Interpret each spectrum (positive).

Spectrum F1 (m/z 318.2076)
86.097	250 (C5H12N+)
95.050	217 (C6H7O+)
102.092	329 (C5H12NO+)
107.087	204 (C8H11+)
123.081	243
161.097	229 (C11H13O+)
185.097	285 (C13H13O+)
227.108	240
259.106	213
273.118	333
287.103	307
301.118	646
301.155	314
318.208	10000 (C19H28NO3+ (precursor))
Annotation: The ion is C19H28NO3+. A better scan would help confirm this. (p = 0.92). RT 234 s.

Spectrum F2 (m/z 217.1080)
55.055	914 (C4H7+)
83.050	2020 (C5H7O+)
85.066	474 (C5H9O+)
89.061	1083 (C4H9O2+)
101.061	1592 (C5H9O2+)
111.045	4724 (C6H7O2+)
127.076	684 (C7H11O2+ loss of C3H6O3)
129.055	3682 (C6H9O3+ loss of C4H8O2)
144.081	706
155.071	10000 (C8H11O3+ loss of C2H6O2)
156.075	499
173.082	7573 (C8H13O4+ loss of C2H4O)
199.098	670 (C10H15O4+ loss of H2O)
217.109	6538 (C10H17O5+ (precursor))
Annotation: Tentatively Lactone G (AA-DEG), O=C1CCCCC(=O)OCCOCCO1 or a related isomer (C10H16O5, [M+H]+). (p = 0.61). RT 235 s.
Candidates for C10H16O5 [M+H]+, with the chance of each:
0.36 Lactone G (AA-DEG), O=C1CCCCC(=O)OCCOCCO1
0.64 something else

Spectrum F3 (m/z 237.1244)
59.050	724 (C3H7O+)
91.055	4014 (C7H7+)
99.045	950 (C5H7O2+)
101.061	2152 (C5H9O2+)
120.082	10000 (C8H10N+)
144.103	862 (C7H14NO2+ loss of C5H3NO)
163.075	902 (C10H11O2+ loss of C2H6N2O)
177.104	2356 (C10H13N2O+ loss of C2H4O2)
180.103	5435 (C10H14NO2+ loss of C2H3NO)
191.070	720 (C11H11O3+ loss of CH6N2)
192.102	883 (C11H14NO2+ loss of CH3NO)
205.099	768 (C11H13N2O2+ loss of CH4O)
220.098	1005 (C12H14NO3+ loss of NH3)
237.125	7197 (C12H17N2O3+ (precursor))
Annotation: Tentatively methyl (2S)-2-[(2-aminoacetyl)amino]-3-phenylpropanoate, COC(=O)C(Cc1ccccc1)NC(=O)CN or a related isomer (C12H16N2O3, [M+H]+). (p = 0.50). RT 237 s.
Candidates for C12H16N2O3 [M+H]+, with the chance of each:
0.17 methyl (2S)-2-[(2-aminoacetyl)amino]-3-phenylpropanoate, COC(=O)C(Cc1ccccc1)NC(=O)CN
0.83 something else

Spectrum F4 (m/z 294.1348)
120.082	1736 (C8H10N+)
124.076	1378 (C7H10NO+)
180.103	1493 (C10H14NO2+)
216.103	1788 (C13H14NO2+ loss of C2H6O3)
248.128	1685 (C14H18NO3+ loss of CH2O2)
261.124	1752
262.106	1477 (C14H16NO4+ loss of CH4O)
263.140	1398
275.140	2792
276.089	1723
276.125	3458 (C15H18NO4+ loss of H2O)
277.119	1907
277.156	1410
294.135	10000 (C15H20NO5+ (precursor))
Annotation: Ion C15H20NO5+, likely [M+H]+ of C15H19NO5; structure open. (p = 0.82). RT 237 s.

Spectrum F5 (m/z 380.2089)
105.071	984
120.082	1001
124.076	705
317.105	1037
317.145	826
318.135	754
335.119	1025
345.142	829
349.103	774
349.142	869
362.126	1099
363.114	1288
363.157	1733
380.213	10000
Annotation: Tentative composition C20H30NO6+. A better scan would help confirm this. RT 237 s.

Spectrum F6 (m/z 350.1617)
173.097	943 (C12H13O+)
201.092	986 (C13H13O2+)
291.136	1093
301.120	1112
304.120	1111 (C16H18NO5+ loss of C2H6O)
305.110	1046
305.150	1498
319.130	2654
332.113	1646
332.152	1316 (C18H22NO5+ loss of H2O)
332.190	2204
333.105	1368
333.144	3285
350.162	10000 (C18H24NO6+ (precursor))
Annotation: Tentative composition C18H24NO6+. A better scan would help confirm this. (p = 0.69). RT 238 s.

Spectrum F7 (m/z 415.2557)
87.045	670 (C4H7O2+)
89.061	10000 (C4H9O2+ from *CCOCCO)
103.040	598 (C4H7O3+)
107.071	505 (C4H11O3+ from *OCCOCCO)
133.087	5015
177.113	1125 (C8H17O4+ from *CCOCCOCCOCCO)
Annotation: [M+H]+ of C18H38O10, probably Nonaethylene glycol, OCCOCCOCCOCCOCCOCCOCCOCCOCCO. (p = 0.88). RT 239 s.
Candidates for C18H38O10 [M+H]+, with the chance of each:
0.88 Nonaethylene glycol, OCCOCCOCCOCCOCCOCCOCCOCCOCCO
0.12 something else

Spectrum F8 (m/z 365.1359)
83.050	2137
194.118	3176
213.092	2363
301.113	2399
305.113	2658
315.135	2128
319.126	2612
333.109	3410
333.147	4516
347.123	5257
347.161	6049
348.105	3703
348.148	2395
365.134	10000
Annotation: Precursor loses H2O to 347.123, CH4O to 333.109, C2H4O2 to 305.113. RT 239 s.

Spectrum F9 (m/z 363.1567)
157.102	746 (C12H13+)
173.096	747 (C12H13O+)
185.097	809 (C13H13O+)
194.119	1092 (C11H16NO2+)
257.120	753 (C16H17O3+)
303.133	938 (C16H19N2O4+ loss of C2H4O2)
317.105	798 (C17H17O6+ loss of CH6N2)
317.148	1364 (C17H21N2O4+ loss of CH2O2)
318.136	901 (C17H20NO5+ loss of CH3NO)
331.129	1304 (C17H19N2O5+ loss of CH4O)
345.106	1091
345.145	2639 (C18H21N2O5+ loss of H2O)
346.132	1621 (C18H20NO6+ loss of NH3)
363.156	10000 (C18H23N2O6+ (precursor))
Annotation: Tentative composition C18H23N2O6+. (p = 0.57). RT 240 s.

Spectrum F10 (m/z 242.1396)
70.066	2869 (C4H8N+)
80.051	706 (C5H6N+)
86.097	1014 (C5H12N+)
88.040	1043 (C3H6NO2+)
95.087	1636 (C7H11+)
122.097	10000 (C8H12N+)
123.081	739
150.092	1181 (C9H12NO+ loss of C3H8O3)
168.103	831 (C9H14NO2+ loss of C3H6O2)
182.084	671 (C9H12NO3+ loss of C3H8O)
182.118	8687 (C10H16NO2+ loss of C2H4O2)
196.098	687 (C10H14NO3+ loss of C2H6O)
224.092	1736
242.139	6860 (C12H20NO4+ (precursor))
Annotation: Tentatively C=C(C)C1CNC(C(=O)OC)C1CC(=O)OC (C12H19NO4, [M+H]+). (p = 0.59). RT 241 s.
Candidates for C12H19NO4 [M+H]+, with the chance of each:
0.59 C=C(C)C1CNC(C(=O)OC)C1CC(=O)OC
0.41 something else

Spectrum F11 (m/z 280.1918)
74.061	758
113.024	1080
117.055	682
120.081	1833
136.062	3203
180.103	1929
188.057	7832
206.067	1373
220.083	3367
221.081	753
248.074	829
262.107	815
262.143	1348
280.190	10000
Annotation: Tentative composition C16H26NO3+. A better scan would help confirm this. RT 241 s.

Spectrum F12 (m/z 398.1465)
187.076	4467 (C12H11O2+)
231.103	4583 (C14H15O3+)
289.108	4631 (C16H17O5+)
302.105	4452 (C16H16NO5+ loss of C2H8O4)
320.115	5272 (C16H18NO6+ loss of C2H6O3)
334.133	4593 (C17H20NO6+ loss of CH2O2 + H2O)
335.114	5834 (C17H19O7+ loss of CH5NO2)
353.127	5126 (C17H21O8+ loss of CH3NO)
362.126	4927 (C18H20NO7+ loss of 2 H2O)
363.108	4833 (C18H19O8+ loss of H2O + NH3)
366.122	4661 (C17H20NO8+ loss of CH4O)
379.151	5926
380.132	10000 (C18H22NO8+ loss of H2O)
381.125	6004
Annotation: Tentative composition C18H24NO9+. (p = 0.54). RT 242 s.

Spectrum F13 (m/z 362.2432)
70.066	175 (C4H8N+)
86.098	267 (C5H12N+)
99.045	186 (C5H7O2+)
111.045	199 (C6H7O2+)
138.055	274 (C7H8NO2+)
201.092	194
303.134	292
317.107	212
317.147	317
331.130	352
344.159	233
345.104	279
345.145	431
362.242	10000 (C18H33N3NaO3+ (precursor))
Annotation: The ion is C18H33N3NaO3+. This ion alone may not settle the call. (p = 0.97). RT 245 s.

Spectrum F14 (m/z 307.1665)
124.077	413 (C7H10NO+)
173.096	501 (C12H13O+)
229.135	420 (C14H17N2O+ loss of C2H6O3)
247.109	413 (C13H15N2O3+ loss of C3H8O)
261.124	788 (C14H17N2O3+ loss of C2H6O)
261.159	442 (C15H21N2O2+ loss of CH2O2)
262.107	473 (C14H16NO4+ loss of C2H7N)
275.105	739
275.141	1831 (C15H19N2O3+ loss of CH4O)
289.120	1191
289.157	2361 (C16H21N2O3+ loss of H2O)
290.104	585
290.143	579 (C16H20NO4+ loss of NH3)
307.168	10000 (C16H23N2O4+ (precursor))
Annotation: Tentative composition C16H23N2O4+. (p = 0.75). RT 246 s.

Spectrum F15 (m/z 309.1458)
119.086	651 (C9H11+)
120.081	2800 (C8H10N+)
124.077	803 (C7H10NO+)
150.078	10000 (C5H12NO4+)
180.103	867 (C10H14NO2+)
232.097	720 (C13H14NO3+ loss of C2H7NO2)
246.113	1138 (C14H16NO3+ loss of CH5NO2)
263.142	815 (C14H19N2O3+ loss of CH2O2)
264.124	1108 (C14H18NO4+ loss of CH3NO)
277.119	1266 (C14H17N2O4+ loss of CH4O)
291.134	1481 (C15H19N2O4+ loss of H2O)
292.120	2063 (C15H18NO5+ loss of NH3)
292.156	827
309.146	6089 (C15H21N2O5+ (precursor))
Annotation: Tentative composition C15H21N2O5+. (p = 0.55). RT 247 s.
Candidates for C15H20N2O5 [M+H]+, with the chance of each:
0.10 NC(Cc1ccccc1)C(=O)NC(CCCC(=O)O)C(=O)O (in silico)
0.90 something else

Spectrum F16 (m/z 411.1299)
83.050	5704 (C5H7O+)
110.061	5715
173.097	5719 (C12H13O+)
189.092	5556 (C12H13O2+)
217.087	5733 (C13H13O3+)
243.103	5979 (C15H15O3+)
287.094	6687 (C16H15O5+)
347.116	6167 (C18H19O7+ loss of CH2O2 + H2O)
365.130	6116
366.120	6026
379.114	7478
393.117	10000 (C19H21O9+ loss of H2O)
393.171	9227
394.154	6485
Annotation: Tentative composition C19H23O10+. This spectrum alone may not be enough to confirm it. (p = 0.52). RT 250 s.

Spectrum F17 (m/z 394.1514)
124.076	3701 (C7H10NO+)
271.100	3562 (C16H15O4+)
317.112	4587
331.123	5184
334.133	3252 (C17H20NO6+ loss of C2H4O2)
335.122	3579
348.148	3778 (C18H22NO6+ loss of CH2O2)
349.138	6148
359.119	3210
363.119	4223
376.139	6194 (C19H22NO7+ loss of H2O)
377.129	10000
377.178	4331
394.152	7659 (C19H24NO8+ (precursor))
Annotation: Tentative composition C19H24NO8+. (p = 0.54). RT 252 s.

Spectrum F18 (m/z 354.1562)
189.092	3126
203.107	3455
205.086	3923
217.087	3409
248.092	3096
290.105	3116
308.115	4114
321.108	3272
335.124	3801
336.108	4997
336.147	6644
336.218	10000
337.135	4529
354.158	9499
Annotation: Probably not a sample metabolite as such: calcium adduct ion, CaC14H29NO5Na+. (p = 0.53). RT 253 s.

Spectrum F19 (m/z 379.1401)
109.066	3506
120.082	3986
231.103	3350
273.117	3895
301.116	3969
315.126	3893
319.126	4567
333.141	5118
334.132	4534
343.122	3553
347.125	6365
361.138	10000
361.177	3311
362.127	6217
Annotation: Precursor loses CH2O2 + H2O to 315.126. RT 255 s.

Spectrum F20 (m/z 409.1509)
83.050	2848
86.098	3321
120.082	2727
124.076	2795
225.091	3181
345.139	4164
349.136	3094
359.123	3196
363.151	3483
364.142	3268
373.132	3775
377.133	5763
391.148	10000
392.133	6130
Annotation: Precursor loses 2 H2O to 373.132. Low-mass fragments fit 86.098 C5H12N+. Often a marker: 86.098 (leucine or isoleucine immonium); isomers are possible. RT 263 s.

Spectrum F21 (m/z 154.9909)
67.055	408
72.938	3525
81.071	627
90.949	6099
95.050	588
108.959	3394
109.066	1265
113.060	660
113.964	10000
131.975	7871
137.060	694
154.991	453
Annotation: Likely inorganic or metal-containing ion. (p = 0.80). RT 263 s.

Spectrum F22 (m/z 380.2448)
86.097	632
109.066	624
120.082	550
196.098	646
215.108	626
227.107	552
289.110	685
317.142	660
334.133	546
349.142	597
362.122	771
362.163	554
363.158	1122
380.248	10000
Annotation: Tentative composition C21H34NO5+. A better scan would help confirm this. RT 265 s.

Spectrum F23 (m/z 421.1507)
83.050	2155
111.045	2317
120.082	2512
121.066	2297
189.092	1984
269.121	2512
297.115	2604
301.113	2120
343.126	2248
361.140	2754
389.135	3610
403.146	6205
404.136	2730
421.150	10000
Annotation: Candidate ion formulas, none certain: C22H21N4O5+ (95% of fragment height). RT 267 s.

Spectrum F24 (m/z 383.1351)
105.071	4494 (C8H9+)
189.092	4089 (C12H13O2+)
201.092	4043 (C13H13O2+)
203.108	5863 (C13H15O2+)
215.107	4842 (C14H15O2+)
305.104	6509 (C16H17O6+ loss of C2H6O3)
319.120	5873 (C17H19O6+ loss of CH2O2 + H2O)
337.133	4646 (C17H21O7+ loss of CH2O2)
347.112	5634 (C18H19O7+ loss of 2 H2O)
351.119	4555
365.127	10000 (C18H21O8+ loss of H2O)
365.173	4552
366.122	4224
366.157	4288
Annotation: Ion C18H23O9+, likely [M+H]+ of C18H22O9; structure open. (p = 0.89). RT 268 s.

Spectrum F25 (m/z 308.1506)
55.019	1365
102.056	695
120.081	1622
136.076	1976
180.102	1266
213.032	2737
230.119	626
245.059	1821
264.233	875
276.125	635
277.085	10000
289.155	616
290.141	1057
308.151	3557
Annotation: The ion is C16H22NO5+. A better scan would help confirm this. RT 268 s.

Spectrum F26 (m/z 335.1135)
157.102	3573 (C12H13+)
159.082	3885 (C11H11O+)
173.097	3692 (C12H13O+)
176.144	4015
187.112	3524 (C13H15O+)
201.091	4370 (C13H13O2+)
258.114	3781
275.140	3966
289.111	4301 (C16H17O5+ loss of CH2O2)
303.135	10000
317.105	4050 (C17H17O6+ loss of H2O)
317.147	6863
318.136	6245
318.208	7400
Annotation: Tentative composition C17H19O7+. (p = 0.58). RT 269 s.
Candidates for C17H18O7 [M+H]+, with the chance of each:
0.20 CC(=O)OC1c2occ(C)c2C2OC(=O)C3(CCC4OC41C)OC23
0.80 something else

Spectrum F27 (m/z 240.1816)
59.050	8799 (C3H7O+)
96.082	807
101.061	518 (C5H9O2+)
103.076	10000 (C5H11O2+ from *CCOCCOC)
107.086	412 (C8H11+)
135.081	454
147.102	1510 (C7H15O3+ from *CCOCCOCCOC)
180.066	446
181.086	507
195.102	417
208.061	2961
223.155	1097 (C10H23O5+ loss of NH3)
Annotation: [M+NH4]+ of C10H22O5, probably Tetraglyme, COCCOCCOCCOCCOC. (p = 0.88). RT 270 s.
Candidates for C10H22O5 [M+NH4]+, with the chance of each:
0.88 Tetraglyme, COCCOCCOCCOCCOC
0.12 something else

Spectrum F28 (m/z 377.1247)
83.050	4952 (C5H7O+)
145.102	4074 (C11H13+)
197.097	4296 (C14H13O+)
211.113	4871 (C15H15O+)
257.119	4596 (C16H17O3+)
271.135	4512 (C17H19O3+)
317.107	4533
317.148	4844
331.120	5980 (C18H19O6+ loss of CH2O2)
331.163	5557
345.146	8029
359.116	4847 (C19H19O7+ loss of H2O)
359.159	10000
360.148	5449
Annotation: Tentative composition C19H21O8+. (p = 0.54). RT 270 s.

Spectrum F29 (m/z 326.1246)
74.025	3642 (C2H4NO2+)
95.086	6246 (C7H11+)
161.097	4408 (C11H13O+)
175.112	4278 (C12H15O+)
189.091	3165 (C12H13O2+)
203.108	3858 (C13H15O2+)
220.097	3227 (C12H14NO3+)
248.092	3587 (C13H14NO4+ loss of C2H6O3)
248.129	4288 (C14H18NO3+ loss of CH2O4)
276.088	2990 (C14H14NO5+ loss of CH6O2)
280.120	3358 (C14H18NO5+ loss of CH2O2)
280.155	10000
308.114	7169 (C15H18NO6+ loss of H2O)
326.124	9150 (C15H20NO7+ (precursor))
Annotation: Tentative composition C15H20NO7+. (p = 0.57). RT 271 s.

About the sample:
Listed for the study as a whole: Synechococcus, environmental samples
Mass spectrometer: Q Exactive
Method: Pos mode, MS2
Study: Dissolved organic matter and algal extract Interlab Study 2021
